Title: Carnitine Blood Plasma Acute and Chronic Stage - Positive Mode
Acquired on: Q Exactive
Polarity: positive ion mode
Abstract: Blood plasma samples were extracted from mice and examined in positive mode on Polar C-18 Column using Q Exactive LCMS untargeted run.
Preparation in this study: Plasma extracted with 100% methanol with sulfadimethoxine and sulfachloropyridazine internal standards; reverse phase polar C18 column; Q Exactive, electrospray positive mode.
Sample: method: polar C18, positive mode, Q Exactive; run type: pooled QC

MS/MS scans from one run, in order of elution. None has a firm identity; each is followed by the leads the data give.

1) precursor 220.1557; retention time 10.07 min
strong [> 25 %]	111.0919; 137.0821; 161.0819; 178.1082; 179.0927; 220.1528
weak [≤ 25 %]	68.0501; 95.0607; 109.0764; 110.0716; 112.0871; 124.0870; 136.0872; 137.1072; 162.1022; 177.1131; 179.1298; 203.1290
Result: Precursor loses NH3 to 203.1290, C3H6 to 178.1082, C3H9N to 161.0819. Low-mass fragments fit 137.1072 C8H13N2+, 136.0872 C7H10N3+, 124.0870 C6H10N3+, 112.0871 C5H10N3+, 111.0919 C6H11N2+, 110.0716 C5H8N3+, 109.0764 C6H9N2+, 95.0607 C5H7N2+. Often a marker: 110.0716 (histidine immonium); isomers are possible. Formula: undetermined. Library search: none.

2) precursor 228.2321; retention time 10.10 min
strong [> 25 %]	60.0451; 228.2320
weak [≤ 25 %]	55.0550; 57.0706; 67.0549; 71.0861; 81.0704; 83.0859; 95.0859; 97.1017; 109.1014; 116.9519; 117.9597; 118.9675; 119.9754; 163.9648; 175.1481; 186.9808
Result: Likely formula C14H29NO ([M+H]+, ion C14H30NO+). (p = 0.86).
Fragment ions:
- m/z 55.0550 C4H7+
- m/z 57.0706 C4H9+
- m/z 60.0451 C2H6NO+
- m/z 67.0549 C5H7+
- m/z 71.0861 C5H11+
- m/z 81.0704 C6H9+
- m/z 83.0859 C6H11+
- m/z 95.0859 C7H11+
- m/z 97.1017 C7H13+
- m/z 109.1014 C8H13+
- m/z 228.2320 C14H30NO+ precursor
Structure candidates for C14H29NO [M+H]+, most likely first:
- Tetradecanamide, CCCCCCCCCCCCCC(N)=O, p=15%
- N-dodecylacetamide, CCCCCCCCCCCCNC(C)=O, p=7%
- none of these, p=78%

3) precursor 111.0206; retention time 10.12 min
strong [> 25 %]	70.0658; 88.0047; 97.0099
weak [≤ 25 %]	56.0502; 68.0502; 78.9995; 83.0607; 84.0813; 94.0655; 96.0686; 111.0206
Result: Formula: undetermined. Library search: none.

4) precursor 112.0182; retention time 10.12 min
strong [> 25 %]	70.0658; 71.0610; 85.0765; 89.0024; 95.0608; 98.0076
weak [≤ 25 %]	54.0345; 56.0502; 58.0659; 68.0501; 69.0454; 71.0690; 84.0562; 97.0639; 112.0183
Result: Formula: undetermined. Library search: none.

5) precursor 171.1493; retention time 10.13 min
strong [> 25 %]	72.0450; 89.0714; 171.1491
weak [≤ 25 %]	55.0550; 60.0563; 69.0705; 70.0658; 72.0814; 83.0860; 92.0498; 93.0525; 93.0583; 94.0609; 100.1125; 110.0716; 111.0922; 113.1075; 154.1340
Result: Likely formula C9H18N2O ([M+H]+, ion C9H19N2O+). (p = 0.89).
Fragment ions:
- m/z 55.0550 C4H7+
- m/z 72.0450 C3H6NO+ loss of C6H13N
- m/z 83.0860 C6H11+ loss of C3H8N2O
- m/z 89.0714 C3H9N2O+ loss of C6H10
- m/z 100.1125 C6H14N+ loss of C3H5NO
- m/z 111.0922 C6H11N2+ loss of C3H8O
- m/z 113.1075 C6H13N2+ loss of C3H6O
- m/z 171.1491 C9H19N2O+ precursor
Structure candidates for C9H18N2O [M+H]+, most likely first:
- 3-Cyclohexyl-1,1-dimethylurea, CN(C)C(=O)NC1CCCCC1, p=28%
- none of these, p=72%

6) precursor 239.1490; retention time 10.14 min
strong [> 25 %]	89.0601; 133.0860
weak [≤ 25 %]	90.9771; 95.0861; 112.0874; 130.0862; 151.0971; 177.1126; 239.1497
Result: Likely pentaethylene glycol, OCCOCCOCCOCCOCCO (C10H22O6, [M+H]+). Class: Organooxygen compounds. (p = 0.90).
Fragment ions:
- m/z 89.0601 C4H9O2+ from *CCOCCO
- m/z 95.0861 C7H11+
- m/z 133.0860 C6H13O3+ from *CCOCCOCCO
- m/z 151.0971 C6H15O4+ from *OCCOCCOCCO
- m/z 239.1497 C10H23O6+ precursor
Structure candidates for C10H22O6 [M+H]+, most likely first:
- pentaethylene glycol, OCCOCCOCCOCCOCCO, p=90%
- none of these, p=10%

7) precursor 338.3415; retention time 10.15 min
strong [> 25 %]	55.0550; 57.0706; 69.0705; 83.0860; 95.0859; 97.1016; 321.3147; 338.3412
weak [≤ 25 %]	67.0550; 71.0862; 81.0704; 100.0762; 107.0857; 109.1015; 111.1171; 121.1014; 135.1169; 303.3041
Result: Likely formula C22H43NO ([M+H]+, ion C22H44NO+). Class: Fatty Acyls. (p = 0.93).
Fragment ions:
- m/z 55.0550 C4H7+
- m/z 57.0706 C4H9+
- m/z 67.0550 C5H7+
- m/z 69.0705 C5H9+
- m/z 71.0862 C5H11+
- m/z 81.0704 C6H9+
- m/z 83.0860 C6H11+
- m/z 95.0859 C7H11+
- m/z 97.1016 C7H13+
- m/z 100.0762 C5H10NO+
- m/z 107.0857 C8H11+
- m/z 109.1015 C8H13+
- m/z 111.1171 C8H15+
- m/z 121.1014 C9H13+
- m/z 135.1169 C10H15+
- m/z 303.3041 C22H39+ loss of H2O + NH3
- m/z 321.3147 C22H41O+ loss of NH3
- m/z 338.3412 C22H44NO+ precursor

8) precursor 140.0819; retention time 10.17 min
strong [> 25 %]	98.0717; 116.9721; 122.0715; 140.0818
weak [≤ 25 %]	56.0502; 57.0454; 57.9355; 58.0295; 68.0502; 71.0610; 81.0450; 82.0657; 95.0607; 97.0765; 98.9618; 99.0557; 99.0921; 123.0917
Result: Likely formula C6H9N3O ([M+H]+, ion C6H10N3O+). (p = 0.85).
Fragment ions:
- m/z 56.0502 C3H6N+ loss of C3H4N2O
- m/z 57.0454 C2H5N2+ loss of C4H5NO
- m/z 58.0295 C2H4NO+ loss of C4H6N2
- m/z 71.0610 C3H7N2+ loss of C3H3NO
- m/z 81.0450 C4H5N2+ loss of C2H5NO
- m/z 98.0717 C4H8N3+ loss of C2H2O
- m/z 99.0557 C4H7N2O+ loss of C2H3N
- m/z 122.0715 C6H8N3+ loss of H2O
- m/z 140.0818 C6H10N3O+ precursor

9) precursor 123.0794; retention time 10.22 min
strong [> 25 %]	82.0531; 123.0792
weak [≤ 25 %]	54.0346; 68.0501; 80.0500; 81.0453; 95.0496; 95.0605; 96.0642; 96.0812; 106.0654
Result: Low-mass fragments fit 95.0496 C6H7O+, 81.0453 C4H5N2+, 80.0500 C5H6N+, 54.0346 C3H4N+. Formula: undetermined. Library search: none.

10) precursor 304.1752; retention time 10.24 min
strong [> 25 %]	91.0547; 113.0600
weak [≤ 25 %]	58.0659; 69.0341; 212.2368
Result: Likely C=C(C)C(=O)OCCOCCOCCOC(=O)C(=C)C (C14H22O6, [M+NH4]+). Class: Carboxylic acids and derivatives. (p = 0.75).
Fragment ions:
- m/z 69.0341 C4H5O+ from *C(=O)C(=C)C
- m/z 91.0547 C7H7+
- m/z 113.0600 C6H9O2+ from *CCOC(=O)C(=C)C
Structure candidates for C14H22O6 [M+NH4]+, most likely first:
- C=C(C)C(=O)OCCOCCOCCOC(=O)C(=C)C, p=75%
- none of these, p=25%

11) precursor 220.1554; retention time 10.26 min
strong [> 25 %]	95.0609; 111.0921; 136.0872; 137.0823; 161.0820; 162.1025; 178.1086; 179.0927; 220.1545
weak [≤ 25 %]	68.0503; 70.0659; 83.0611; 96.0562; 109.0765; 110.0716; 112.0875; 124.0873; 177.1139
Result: Precursor loses C3H6 to 178.1086, C3H9N to 161.0820. Low-mass fragments fit 162.1025 C9H12N3+, 136.0872 C7H10N3+, 124.0873 C6H10N3+, 111.0921 C6H11N2+, 110.0716 C5H8N3+, 109.0765 C6H9N2+, 95.0609 C5H7N2+, 83.0611 C4H7N2+, 70.0659 C4H8N+. Often a marker: 110.0716 (histidine immonium), 70.0659 (proline immonium); isomers are possible. Formula: undetermined. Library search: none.

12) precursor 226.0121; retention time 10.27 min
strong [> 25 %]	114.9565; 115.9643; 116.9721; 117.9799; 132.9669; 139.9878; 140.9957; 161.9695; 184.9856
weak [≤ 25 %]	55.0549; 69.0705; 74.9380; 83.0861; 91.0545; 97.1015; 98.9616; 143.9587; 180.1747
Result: Likely inorganic or metal-containing ion. (p = 0.80)

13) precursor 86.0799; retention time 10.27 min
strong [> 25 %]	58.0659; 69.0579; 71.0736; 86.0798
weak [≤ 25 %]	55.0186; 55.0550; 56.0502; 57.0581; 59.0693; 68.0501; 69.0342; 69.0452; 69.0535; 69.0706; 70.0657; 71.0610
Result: Precursor loses NH3 to 69.0535. Formula: undetermined. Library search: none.

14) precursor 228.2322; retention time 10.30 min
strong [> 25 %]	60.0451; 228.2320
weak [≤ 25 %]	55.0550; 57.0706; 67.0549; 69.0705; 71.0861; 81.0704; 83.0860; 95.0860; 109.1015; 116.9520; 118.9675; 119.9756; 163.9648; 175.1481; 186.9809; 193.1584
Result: Likely formula C14H29NO ([M+H]+, ion C14H30NO+). (p = 0.86).
Fragment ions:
- m/z 55.0550 C4H7+
- m/z 57.0706 C4H9+
- m/z 60.0451 C2H6NO+
- m/z 67.0549 C5H7+
- m/z 69.0705 C5H9+
- m/z 71.0861 C5H11+
- m/z 81.0704 C6H9+
- m/z 83.0860 C6H11+
- m/z 95.0860 C7H11+
- m/z 109.1015 C8H13+
- m/z 228.2320 C14H30NO+ precursor
Structure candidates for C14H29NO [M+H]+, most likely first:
- Tetradecanamide, CCCCCCCCCCCCCC(N)=O, p=15%
- N-dodecylacetamide, CCCCCCCCCCCCNC(C)=O, p=7%
- none of these, p=78%

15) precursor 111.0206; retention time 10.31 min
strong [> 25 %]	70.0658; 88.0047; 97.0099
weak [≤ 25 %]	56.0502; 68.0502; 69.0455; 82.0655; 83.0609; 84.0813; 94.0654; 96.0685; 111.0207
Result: Formula: undetermined. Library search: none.

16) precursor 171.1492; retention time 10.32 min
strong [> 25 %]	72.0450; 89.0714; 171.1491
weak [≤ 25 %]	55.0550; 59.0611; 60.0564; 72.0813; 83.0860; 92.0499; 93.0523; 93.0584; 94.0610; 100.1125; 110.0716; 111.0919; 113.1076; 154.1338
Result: Likely formula C9H18N2O ([M+H]+, ion C9H19N2O+). (p = 0.89).
Fragment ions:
- m/z 55.0550 C4H7+
- m/z 72.0450 C3H6NO+ loss of C6H13N
- m/z 83.0860 C6H11+ loss of C3H8N2O
- m/z 89.0714 C3H9N2O+ loss of C6H10
- m/z 100.1125 C6H14N+ loss of C3H5NO
- m/z 111.0919 C6H11N2+ loss of C3H8O
- m/z 113.1076 C6H13N2+ loss of C3H6O
- m/z 171.1491 C9H19N2O+ precursor
Structure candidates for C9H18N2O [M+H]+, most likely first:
- 3-Cyclohexyl-1,1-dimethylurea, CN(C)C(=O)NC1CCCCC1, p=28%
- none of these, p=72%

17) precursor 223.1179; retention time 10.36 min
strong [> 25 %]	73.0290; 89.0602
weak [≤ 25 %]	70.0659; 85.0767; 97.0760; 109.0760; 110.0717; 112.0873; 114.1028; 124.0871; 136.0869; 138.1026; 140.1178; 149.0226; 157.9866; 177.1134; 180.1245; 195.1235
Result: Likely 2-[2-[2-(2-hydroxyethoxy)ethoxy]ethoxy]ethyl formate, O=COCCOCCOCCOCCO (C9H18O6, [M+H]+). (p = 0.75).
Fragment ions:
- m/z 73.0290 C3H5O2+
- m/z 89.0602 C4H9O2+ from *CCOCCO
- m/z 177.1134 C8H17O4+ loss of CH2O2
- m/z 195.1235 C8H19O5+ loss of CO
Structure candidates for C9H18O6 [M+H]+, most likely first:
- 2-[2-[2-(2-hydroxyethoxy)ethoxy]ethoxy]ethyl formate, O=COCCOCCOCCOCCO, p=75%
- none of these, p=25%

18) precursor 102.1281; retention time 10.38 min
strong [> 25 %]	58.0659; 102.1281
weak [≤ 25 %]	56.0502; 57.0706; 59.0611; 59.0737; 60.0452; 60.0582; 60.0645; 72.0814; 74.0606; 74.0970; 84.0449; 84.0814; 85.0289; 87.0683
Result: Tentatively Triethylamine, CCN(CC)CC (C6H15N, [M+H]+). Class: Organonitrogen compounds. (p = 0.58).
Fragment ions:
- m/z 57.0706 C4H9+ loss of C2H7N
- m/z 58.0659 C3H8N+ loss of C3H8
- m/z 72.0814 C4H10N+ loss of C2H6
- m/z 74.0970 C4H12N+ loss of C2H4
- m/z 102.1281 C6H16N+ precursor
Structure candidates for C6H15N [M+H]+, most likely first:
- Triethylamine, CCN(CC)CC, p=58%
- N,N-dimethylbutylamine, CCCCN(C)C, p=4%
- hexylamine, CCCCCCN, p=3%
- none of these, p=35%

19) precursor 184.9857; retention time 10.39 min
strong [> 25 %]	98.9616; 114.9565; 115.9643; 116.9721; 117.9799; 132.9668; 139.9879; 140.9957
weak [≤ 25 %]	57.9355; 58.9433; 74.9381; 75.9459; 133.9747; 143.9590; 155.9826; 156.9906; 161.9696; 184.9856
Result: Likely inorganic or metal-containing ion. (p = 0.80)

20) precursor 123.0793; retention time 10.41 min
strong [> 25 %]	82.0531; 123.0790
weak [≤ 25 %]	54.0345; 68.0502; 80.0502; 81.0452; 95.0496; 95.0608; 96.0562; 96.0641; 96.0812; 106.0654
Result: Low-mass fragments fit 95.0496 C6H7O+, 81.0452 C4H5N2+. Formula: undetermined. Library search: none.

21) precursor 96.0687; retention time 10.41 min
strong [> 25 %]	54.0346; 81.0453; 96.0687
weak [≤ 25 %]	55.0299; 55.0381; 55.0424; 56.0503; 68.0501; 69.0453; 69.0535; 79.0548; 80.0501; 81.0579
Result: Low-mass fragments fit 81.0453 C4H5N2+, 80.0501 C5H6N+, 69.0453 C3H5N2+, 68.0501 C4H6N+, 56.0503 C3H6N+, 55.0299 C2H3N2+, 54.0346 C3H4N+. Formula: undetermined. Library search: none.

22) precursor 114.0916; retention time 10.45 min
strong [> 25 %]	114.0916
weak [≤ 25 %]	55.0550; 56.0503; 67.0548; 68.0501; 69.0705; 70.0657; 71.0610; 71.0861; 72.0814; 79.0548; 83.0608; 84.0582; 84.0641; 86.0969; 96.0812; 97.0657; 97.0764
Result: Likely formula C6H11NO ([M+H]+, ion C6H12NO+). (p = 0.75).
Fragment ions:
- m/z 55.0550 C4H7+ loss of C2H5NO
- m/z 56.0503 C3H6N+ loss of C3H6O
- m/z 67.0548 C5H7+ loss of CH5NO
- m/z 68.0501 C4H6N+ loss of C2H6O
- m/z 69.0705 C5H9+ loss of CH3NO
- m/z 70.0657 C4H8N+ loss of C2H4O
- m/z 71.0861 C5H11+ loss of HNCO
- m/z 72.0814 C4H10N+ loss of C2H2O
- m/z 79.0548 C6H7+ loss of H2O + NH3
- m/z 86.0969 C5H12N+ loss of CO
- m/z 96.0812 C6H10N+ loss of H2O
- m/z 97.0657 C6H9O+ loss of NH3
- m/z 114.0916 C6H12NO+ precursor
Structure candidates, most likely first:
- Caprolactam, OC1=NCCCCC1 as [M+H]+, p=10%
- 2-cyclopropylazetidin-3-ol, OC1CNC1C1CC1 as [M+H]+, p=5%
- Leucine, CC(C)CC(N)C(=O)O as [M+H-H2O]+, p=5%
- none of these, p=80%

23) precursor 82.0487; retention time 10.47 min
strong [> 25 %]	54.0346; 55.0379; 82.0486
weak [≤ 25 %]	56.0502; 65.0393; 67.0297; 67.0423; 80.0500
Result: Precursor loses HCN to 55.0379. Formula: undetermined. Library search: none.

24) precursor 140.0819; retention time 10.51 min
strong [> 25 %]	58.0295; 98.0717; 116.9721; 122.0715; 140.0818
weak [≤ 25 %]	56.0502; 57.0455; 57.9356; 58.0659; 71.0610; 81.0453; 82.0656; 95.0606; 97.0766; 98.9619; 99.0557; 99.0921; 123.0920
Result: Likely formula C6H9N3O ([M+H]+, ion C6H10N3O+). (p = 0.85).
Fragment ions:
- m/z 56.0502 C3H6N+ loss of C3H4N2O
- m/z 57.0455 C2H5N2+ loss of C4H5NO
- m/z 58.0295 C2H4NO+ loss of C4H6N2
- m/z 71.0610 C3H7N2+ loss of C3H3NO
- m/z 82.0656 C5H8N+ loss of CH2N2O
- m/z 95.0606 C5H7N2+ loss of CH3NO
- m/z 97.0766 C5H9N2+ loss of HNCO
- m/z 98.0717 C4H8N3+ loss of C2H2O
- m/z 99.0557 C4H7N2O+ loss of C2H3N
- m/z 122.0715 C6H8N3+ loss of H2O
- m/z 140.0818 C6H10N3O+ precursor

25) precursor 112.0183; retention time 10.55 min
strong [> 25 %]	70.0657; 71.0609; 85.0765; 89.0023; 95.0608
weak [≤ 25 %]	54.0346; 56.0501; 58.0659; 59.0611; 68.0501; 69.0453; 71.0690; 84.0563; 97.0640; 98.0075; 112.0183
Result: Formula: undetermined. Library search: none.
